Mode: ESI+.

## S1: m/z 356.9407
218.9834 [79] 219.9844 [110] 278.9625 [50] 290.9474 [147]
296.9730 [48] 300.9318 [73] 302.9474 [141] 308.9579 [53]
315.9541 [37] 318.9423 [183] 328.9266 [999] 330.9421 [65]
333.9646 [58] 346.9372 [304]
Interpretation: Reads as inorganic or metal-containing ion. tR 29 s.

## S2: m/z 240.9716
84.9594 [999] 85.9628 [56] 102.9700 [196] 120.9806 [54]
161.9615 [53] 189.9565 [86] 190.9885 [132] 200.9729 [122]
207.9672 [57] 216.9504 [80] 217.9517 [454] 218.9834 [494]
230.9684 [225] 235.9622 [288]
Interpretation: Reads as inorganic or metal-containing ion. tR 29 s.

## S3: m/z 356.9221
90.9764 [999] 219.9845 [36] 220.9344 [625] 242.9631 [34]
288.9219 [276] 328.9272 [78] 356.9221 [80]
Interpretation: Reads as inorganic or metal-containing ion. tR 32 s.

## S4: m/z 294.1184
84.0440 [396][C4H6NO+] 110.0596 [375][C6H8NO+] 126.0545 [420][C6H8NO2+] 132.0650 [644][C5H10NO3+]
133.0686 [631] 135.0436 [630][C8H7O2+] 138.0545 [995][C7H8NO2+] 152.0702 [354][C8H10NO2+]
160.0600 [917][C6H10NO4+] 161.0634 [999] 181.0490 [672][C9H9O4+] 258.0965 [464][C11H16NO6+ (2 H2O lost)]
276.1066 [690][C11H18NO7+ (H2O lost)] 294.1152 [403][C11H20NO8+ precursor]
Interpretation: C11H20NO8+; most likely C11H19NO8 as [M+H]+. No structure assigned. tR 50 s.

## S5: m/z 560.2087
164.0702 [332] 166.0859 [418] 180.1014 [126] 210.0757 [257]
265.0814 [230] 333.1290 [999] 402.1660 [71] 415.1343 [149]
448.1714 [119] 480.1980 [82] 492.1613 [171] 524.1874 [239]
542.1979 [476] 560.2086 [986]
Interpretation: Neutral losses: H2O to 542.1979, 2 H2O to 524.1874. Formula candidates: C23H34N3O13+ 0.53. Top candidate: [M+H]+ of C23H33N3O13. Under C23H34N3O13+: fragments: 542.1979 C23H32N3O12+, 524.1874 C23H30N3O11+, 492.1613 C22H26N3O10+, 480.1980 C22H30N3O9+, 448.1714 C21H26N3O8+, 415.1343 C17H23N2O10+, 402.1660 C20H24N3O6+, 333.1290 C13H21N2O8+, 265.0814 C12H13N2O5+, 210.0757 C10H12NO4+, 180.1014 C10H14NO2+, 166.0859 C9H12NO2+, 164.0702 C9H10NO2+. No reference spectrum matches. tR 61 s.

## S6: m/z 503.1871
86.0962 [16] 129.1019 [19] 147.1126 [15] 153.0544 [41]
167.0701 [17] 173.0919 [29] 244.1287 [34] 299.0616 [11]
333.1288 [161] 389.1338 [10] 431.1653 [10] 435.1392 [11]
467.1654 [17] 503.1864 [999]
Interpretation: Neutral losses: 2 H2O to 467.1654. Low-mass fragments fit 173.0919 C7H13N2O3+, 167.0701 C9H11O3+, 153.0544 C8H9O3+, 147.1126 C6H15N2O2+, 129.1019 C6H13N2O+, 86.0962 C5H12N+. Formula: undetermined. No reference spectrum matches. tR 63 s.

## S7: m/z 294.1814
70.0646 [61][C4H8N+] 83.0486 [60][C5H7O+] 84.0802 [999][C5H10N+] 120.0801 [53][C8H10N+]
129.1015 [185][C6H13N2O+] 130.0857 [52][C6H12NO2+] 147.1120 [67][C6H15N2O2+] 194.1167 [66][C11H16NO2+]
244.1168 [63] 262.1272 [150] 263.9621 [47] 276.1219 [54]
276.1426 [55] 277.1533 [104][C15H21N2O3+ (NH3 lost)]
Interpretation: Tentatively Lysylphenylalanine, NCCCCC(N)C(=O)NC(Cc1ccccc1)C(=O)O or a related isomer (C15H23N3O3, [M+H]+). Class: Carboxylic acids and derivatives. tR 74 s.
Ranked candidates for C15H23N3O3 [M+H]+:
Lysylphenylalanine, NCCCCC(N)C(=O)NC(Cc1ccccc1)C(=O)O 0.52
phenylalanyllysine, NCCCCC(NC(=O)C(N)Cc1ccccc1)C(=O)O 0.06
none of these 0.42

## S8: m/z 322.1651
60.0553 [17] 70.0647 [79][C4H8N+] 84.0439 [17][C4H6NO+] 102.0545 [17][C4H8NO2+]
125.0163 [34] 130.0856 [17][C6H12NO2+] 166.1220 [45][C10H16NO+] 175.1183 [35]
219.0578 [63] 278.1317 [47] 304.1542 [23][C17H22NO4+ (H2O lost)] 305.1125 [16]
305.1597 [23] 322.1639 [999][C17H24NO5+ precursor]
Interpretation: Best ion formula, uncertain: C17H24NO5+. tR 89 s.

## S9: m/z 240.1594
70.0648 [25][C4H8N+] 98.0597 [39][C5H8NO+] 124.0754 [21][C7H10NO+] 166.0860 [24][C9H12NO2+ (C4H10O lost)]
166.1224 [25][C10H16NO+ (C3H6O2 lost)] 180.1016 [23][C10H14NO2+ (C3H8O lost)] 180.1380 [48][C11H18NO+ (C2H4O2 lost)] 181.0970 [37]
194.0811 [28] 194.1173 [60][C11H16NO2+ (C2H6O lost)] 222.0758 [43] 222.1122 [52]
222.1487 [80][C13H20NO2+ (H2O lost)] 240.1592 [999][C13H22NO3+ precursor]
Interpretation: C13H22NO3+; most likely C13H21NO3 as [M+H]+. No structure assigned. tR 99 s.

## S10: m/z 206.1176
59.0490 [332][C3H7O+] 77.0594 [105][C3H9O2+] 87.0437 [839][C4H7O2+] 89.0594 [340]
93.0696 [68][C7H9+] 103.0387 [999] 103.0751 [162][C5H11O2+] 121.0645 [73][C8H9O+ (C4H7NO lost)]
122.0722 [68] 135.0802 [59][C9H11O+ (C3H5NO lost)] 149.0594 [68][C9H9O2+ (C3H7N lost)] 149.0958 [510][C10H13O+ (C2H3NO lost)]
163.0961 [220] 191.1175 [114]
Interpretation: Ion formula C12H16NO2+; adduct and structure open. tR 118 s.

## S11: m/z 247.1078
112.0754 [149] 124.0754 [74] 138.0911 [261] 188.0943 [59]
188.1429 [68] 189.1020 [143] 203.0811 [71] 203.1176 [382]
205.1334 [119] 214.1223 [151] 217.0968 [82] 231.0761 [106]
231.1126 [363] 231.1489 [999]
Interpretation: Ion formula C13H15N2O3+; adduct and structure open. This scan alone may not settle the call. tR 130 s.

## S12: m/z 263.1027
86.0961 [157] 161.0708 [65][C9H9N2O+] 200.1068 [83] 203.0813 [117][C11H11N2O2+ (C2H4O2 lost)]
203.1176 [68] 217.0856 [67] 217.0970 [146][C12H13N2O2+ (CH2O2 lost)] 217.1333 [153]
218.1172 [55] 227.0812 [245][C13H11N2O2+ (2 H2O lost)] 227.1175 [79] 245.0918 [653][C13H13N2O3+ (H2O lost)]
245.1282 [377] 263.1026 [999][C13H15N2O4+ precursor]
Interpretation: Best ion formula, uncertain: C13H15N2O4+. Possibly formed in the source. tR 146 s.

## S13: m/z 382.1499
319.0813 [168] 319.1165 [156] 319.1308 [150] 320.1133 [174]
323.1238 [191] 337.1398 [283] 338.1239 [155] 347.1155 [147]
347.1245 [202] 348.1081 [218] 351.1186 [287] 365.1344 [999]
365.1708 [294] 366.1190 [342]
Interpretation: Best ion formula, uncertain: C18H24NO8+. tR 159 s.

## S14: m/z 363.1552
229.0856 [34][C14H13O3+] 271.0961 [38][C16H15O4+ (C2H8N2O2 lost)] 299.0913 [38][C17H15O5+ (CH8N2O lost)] 303.1338 [85][C16H19N2O4+ (C2H4O2 lost)]
317.1002 [34] 317.1151 [40] 317.1496 [56][C17H21N2O4+ (CH2O2 lost)] 331.1287 [112][C17H19N2O5+ (CH4O lost)]
335.1604 [34][C17H23N2O5+ (CO lost)] 345.1077 [122] 345.1446 [188][C18H21N2O5+ (H2O lost)] 345.1823 [36]
346.1287 [36][C18H20NO6+ (NH3 lost)] 363.1556 [999][C18H23N2O6+ precursor]
Interpretation: Ion formula C18H23N2O6+; adduct and structure open. This scan alone may not settle the call. tR 163 s.

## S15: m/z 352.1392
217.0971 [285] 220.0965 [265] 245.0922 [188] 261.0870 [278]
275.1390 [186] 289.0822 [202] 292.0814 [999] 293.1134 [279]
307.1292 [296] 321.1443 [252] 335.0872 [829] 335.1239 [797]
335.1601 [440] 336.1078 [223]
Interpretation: Best ion formula, uncertain: C17H22NO7+. Some main peaks are unassigned, so the spectrum may be mixed. tR 171 s.

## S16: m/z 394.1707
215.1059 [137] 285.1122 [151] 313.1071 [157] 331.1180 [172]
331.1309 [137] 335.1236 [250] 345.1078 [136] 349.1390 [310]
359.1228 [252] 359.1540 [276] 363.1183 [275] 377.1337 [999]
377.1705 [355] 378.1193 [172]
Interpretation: Formula: undetermined. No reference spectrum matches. tR 173 s.

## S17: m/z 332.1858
72.0803 [43][C4H10N+] 74.0596 [21][C3H8NO+] 95.0486 [17][C6H7O+] 173.1279 [22]
201.1226 [26] 233.1488 [30] 251.0904 [27] 269.1012 [24]
279.0852 [23] 286.1065 [17] 288.1949 [21][C18H26NO2+ (CO2 lost)] 297.0955 [45]
314.1743 [32][C19H24NO3+ (H2O lost)] 332.1846 [999][C19H26NO4+ precursor]
Interpretation: Best ion formula, uncertain: C19H26NO4+. tR 187 s.

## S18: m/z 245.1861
86.0961 [999][C5H12N+] 109.1009 [96][C8H13+] 125.0958 [154][C8H13O+] 129.0696 [60][C10H9+]
143.0851 [89] 157.1010 [74] 171.0802 [96] 171.1166 [64]
175.1226 [64][C11H15N2+ (CH10O3 lost)] 185.0958 [95] 199.0750 [91] 199.1115 [98]
217.0856 [71] 227.1176 [89]
Interpretation: Tentatively Leucylleucine, CC(C)CC(N)C(=O)NC(CC(C)C)C(=O)O or a related isomer (C12H24N2O3, [M+H]+). Class: Carboxylic acids and derivatives. tR 193 s.
Ranked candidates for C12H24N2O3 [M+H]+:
Leucylleucine, CC(C)CC(N)C(=O)NC(CC(C)C)C(=O)O 0.15
H-Leu-Ile-OH, CCC(C)C(NC(=O)C(N)CC(C)C)C(=O)O 0.04
none of these 0.81

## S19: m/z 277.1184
150.0771 [233] 171.0800 [134][C12H11O+] 189.0908 [171][C12H13O2+ (C2H4N2O2 lost)] 200.1066 [221][C13H14NO+ (CH3NO3 lost)]
202.1224 [146][C13H16NO+ (CHNO3 lost)] 203.0698 [134][C12H11O3+ (C2H6N2O lost)] 203.1064 [136][C13H15O2+ (CH2N2O2 lost)] 213.0907 [133]
217.0857 [248][C13H13O3+ (CH4N2O lost)] 231.1011 [258] 231.1128 [356][C13H15N2O2+ (CH2O2 lost)] 245.1282 [905]
259.1080 [277][C14H15N2O3+ (H2O lost)] 277.1187 [999][C14H17N2O4+ precursor]
Interpretation: Ion formula C14H17N2O4+; adduct and structure open. This scan alone may not settle the call. tR 202 s.

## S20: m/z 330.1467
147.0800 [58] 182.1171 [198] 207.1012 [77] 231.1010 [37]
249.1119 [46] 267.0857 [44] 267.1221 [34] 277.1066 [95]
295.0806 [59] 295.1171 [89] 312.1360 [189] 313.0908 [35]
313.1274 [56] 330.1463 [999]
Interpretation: Neutral losses: H2O to 312.1360. Formula candidates: C20H21NNaO2+ 0.08. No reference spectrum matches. tR 207 s.

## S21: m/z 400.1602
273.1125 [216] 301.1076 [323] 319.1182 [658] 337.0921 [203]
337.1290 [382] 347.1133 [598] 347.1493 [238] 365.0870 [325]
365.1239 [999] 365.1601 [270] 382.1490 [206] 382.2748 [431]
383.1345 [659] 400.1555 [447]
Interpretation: Ion formula C18H26NO9+; adduct and structure open. tR 210 s.

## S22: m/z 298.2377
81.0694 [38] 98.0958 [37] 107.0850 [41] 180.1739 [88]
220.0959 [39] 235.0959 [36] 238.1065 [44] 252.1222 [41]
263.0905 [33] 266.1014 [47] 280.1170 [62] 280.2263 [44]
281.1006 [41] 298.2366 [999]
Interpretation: Ion formula C17H32NO3+; adduct and structure open. tR 238 s.

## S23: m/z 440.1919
341.1383 [355][C20H21O5+ (CH9NO4 lost)] 359.1122 [406][C19H19O7+ (C2H11NO2 lost)] 359.1490 [374][C20H23O6+ (CH7NO3 lost)] 377.1233 [377][C19H21O8+ (C2H9NO lost)]
377.1593 [341][C20H25O7+ (CH5NO2 lost)] 387.1077 [435] 387.1438 [576][C21H23O7+ (2 H2O + NH3 lost)] 405.1184 [999]
405.1543 [892][C21H25O8+ (H2O + NH3 lost)] 422.1458 [585] 422.1805 [313][C21H28NO8+ (H2O lost)] 423.1284 [661]
423.1655 [594] 440.1898 [825][C21H30NO9+ precursor]
Interpretation: Ion formula C21H30NO9+; adduct and structure open. tR 248 s.

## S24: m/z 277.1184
143.0853 [494][C11H11+] 157.0758 [623][C10H9N2+] 157.1009 [471][C12H13+] 171.0801 [496][C12H11O+]
175.0751 [446][C11H11O2+] 189.0907 [570][C12H13O2+ (C2H4N2O2 lost)] 203.1063 [559][C13H15O2+ (CH2N2O2 lost)] 217.0856 [708][C13H13O3+ (CH4N2O lost)]
217.0970 [477][C12H13N2O2+ (C2H4O2 lost)] 217.1220 [504] 231.1012 [887] 259.0959 [446]
259.1439 [999] 277.1192 [995][C14H17N2O4+ precursor]
Interpretation: C14H17N2O4+; most likely C14H16N2O4 as [M+H]+. No structure assigned. tR 252 s.

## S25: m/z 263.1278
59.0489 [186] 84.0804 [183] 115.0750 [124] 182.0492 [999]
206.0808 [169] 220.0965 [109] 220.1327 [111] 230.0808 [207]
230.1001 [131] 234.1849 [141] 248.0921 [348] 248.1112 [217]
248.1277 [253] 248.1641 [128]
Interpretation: Low-mass fragments fit 115.0750 C6H11O2+, 84.0804 C5H10N+, 59.0489 C3H7O+. Formula: undetermined. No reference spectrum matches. tR 258 s.

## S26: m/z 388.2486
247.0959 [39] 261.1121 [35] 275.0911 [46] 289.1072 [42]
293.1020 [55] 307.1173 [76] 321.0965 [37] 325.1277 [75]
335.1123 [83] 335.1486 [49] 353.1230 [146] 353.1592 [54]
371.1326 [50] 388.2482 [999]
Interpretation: Formula: undetermined. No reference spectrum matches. tR 269 s.

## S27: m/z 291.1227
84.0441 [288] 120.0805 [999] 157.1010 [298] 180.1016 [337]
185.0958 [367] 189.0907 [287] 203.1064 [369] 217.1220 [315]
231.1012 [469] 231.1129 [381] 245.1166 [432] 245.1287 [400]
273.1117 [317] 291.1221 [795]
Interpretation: Neutral losses: H2O to 273.1117, CH2O2 to 245.1166, C2H4O2 to 231.1012, C2H2O3 to 217.1220. Low-mass fragments fit 157.1010 C12H13+, 120.0805 C8H10N+, 84.0441 C4H6NO+. Formula: undetermined. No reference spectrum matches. tR 296 s.

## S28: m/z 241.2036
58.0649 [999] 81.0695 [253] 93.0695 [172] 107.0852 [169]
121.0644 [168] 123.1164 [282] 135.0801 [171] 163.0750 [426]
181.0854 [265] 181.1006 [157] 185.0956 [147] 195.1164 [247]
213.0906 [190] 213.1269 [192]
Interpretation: Low-mass fragments fit 58.0649 C3H8N+. Formula: undetermined. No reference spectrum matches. tR 298 s.

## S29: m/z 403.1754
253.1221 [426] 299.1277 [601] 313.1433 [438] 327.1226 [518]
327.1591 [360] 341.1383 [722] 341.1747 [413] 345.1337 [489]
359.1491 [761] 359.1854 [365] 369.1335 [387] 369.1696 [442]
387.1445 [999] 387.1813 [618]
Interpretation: Neutral losses: CO2 to 359.1854. Formula: undetermined. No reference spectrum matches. tR 311 s.

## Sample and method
Mass spectrometer: Orbitrap Fusion Lumos
Material: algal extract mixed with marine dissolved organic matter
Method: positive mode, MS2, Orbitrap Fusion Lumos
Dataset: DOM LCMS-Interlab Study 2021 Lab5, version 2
